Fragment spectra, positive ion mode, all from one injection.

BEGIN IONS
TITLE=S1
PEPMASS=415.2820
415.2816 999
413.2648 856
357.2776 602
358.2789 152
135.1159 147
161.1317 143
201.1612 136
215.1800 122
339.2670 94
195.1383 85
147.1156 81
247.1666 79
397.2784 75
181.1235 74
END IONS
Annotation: Composition C24H40NaO4+; not identified further. RT 5.5 min.

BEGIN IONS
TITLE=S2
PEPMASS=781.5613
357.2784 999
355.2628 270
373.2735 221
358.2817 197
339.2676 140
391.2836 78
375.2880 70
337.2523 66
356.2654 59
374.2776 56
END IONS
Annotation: Composition C48H77O8+; not identified further. RT 5.5 min.

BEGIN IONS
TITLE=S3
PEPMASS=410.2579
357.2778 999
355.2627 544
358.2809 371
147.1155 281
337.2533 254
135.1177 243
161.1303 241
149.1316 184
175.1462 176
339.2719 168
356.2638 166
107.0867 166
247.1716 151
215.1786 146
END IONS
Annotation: Low-mass fragments fit 149.1316 C11H17+. RT 5.6 min.

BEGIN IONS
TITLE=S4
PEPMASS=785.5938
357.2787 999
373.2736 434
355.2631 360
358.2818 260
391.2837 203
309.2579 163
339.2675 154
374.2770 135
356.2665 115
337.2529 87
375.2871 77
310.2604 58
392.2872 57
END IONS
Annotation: Composition C48H81O8+; not identified further. RT 5.6 min.

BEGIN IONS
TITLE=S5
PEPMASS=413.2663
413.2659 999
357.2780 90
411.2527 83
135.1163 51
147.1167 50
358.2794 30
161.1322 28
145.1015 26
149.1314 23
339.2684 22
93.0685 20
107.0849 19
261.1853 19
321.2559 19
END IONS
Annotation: Tentative composition C24H38NaO4+. Class: Steroids and steroid derivatives. (p = 0.74). RT 5.6 min.
Peaks:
- m/z 413.2659 C24H38NaO4+ (precursor)
- m/z 321.2559 C24H33+
- m/z 161.1322 C12H17+
- m/z 149.1314 C11H17+
- m/z 147.1167 C11H15+
- m/z 145.1015 C11H13+
- m/z 135.1163 C10H15+
- m/z 107.0849 C8H11+
- m/z 93.0685 C7H9+
Candidates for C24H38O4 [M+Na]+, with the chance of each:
- CC(CCC(=O)O)C1CCC2C3CC(=O)C4CC(O)CCC4(C)C3CCC12C (0.10)
- 7alpha-hydroxy-3-oxo-5beta-cholan-24-oate, CC(CCC(=O)O)C1CCC2C3C(O)CC4CC(=O)CCC4(C)C3CCC12C (0.08)
- Apocholic acid, CC(CCC(=O)O)C1CCC2=C3CCC4CC(O)CCC4(C)C3CC(O)C21C (0.08)
- other (0.74)

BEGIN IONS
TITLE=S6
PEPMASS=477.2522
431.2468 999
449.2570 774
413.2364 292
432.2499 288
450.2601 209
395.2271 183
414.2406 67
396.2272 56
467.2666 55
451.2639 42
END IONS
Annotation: Tentative formulas, best first: C24H37N4O4S+, score 0.17. RT 5.8 min.

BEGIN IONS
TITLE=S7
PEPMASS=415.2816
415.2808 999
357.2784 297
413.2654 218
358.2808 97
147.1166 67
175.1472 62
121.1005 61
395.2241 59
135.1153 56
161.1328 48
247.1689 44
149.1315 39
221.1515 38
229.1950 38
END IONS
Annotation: Composition C24H40NaO4+; not identified further. RT 5.9 min.

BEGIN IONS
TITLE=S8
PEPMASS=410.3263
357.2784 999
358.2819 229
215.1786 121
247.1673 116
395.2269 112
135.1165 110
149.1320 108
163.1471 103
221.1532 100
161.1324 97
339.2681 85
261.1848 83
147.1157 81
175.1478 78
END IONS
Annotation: Likely formula C24H40O4 ([M+NH4]+, ion C24H44NO4+). RT 5.9 min.

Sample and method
Organism or sample type: Homo sapiens
Acquired on: maXis
Preparation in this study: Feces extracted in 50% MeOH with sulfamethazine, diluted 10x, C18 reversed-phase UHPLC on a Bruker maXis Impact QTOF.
Material: feces
Method: C18 RP-UHPLC, Bruker maXis Impact
Clinical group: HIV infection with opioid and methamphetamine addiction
Treatment: no buffer
Extract: 50% methanol
Title: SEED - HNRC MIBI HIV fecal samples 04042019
Keywords: CMI, SEED, HIV, fecal, Human
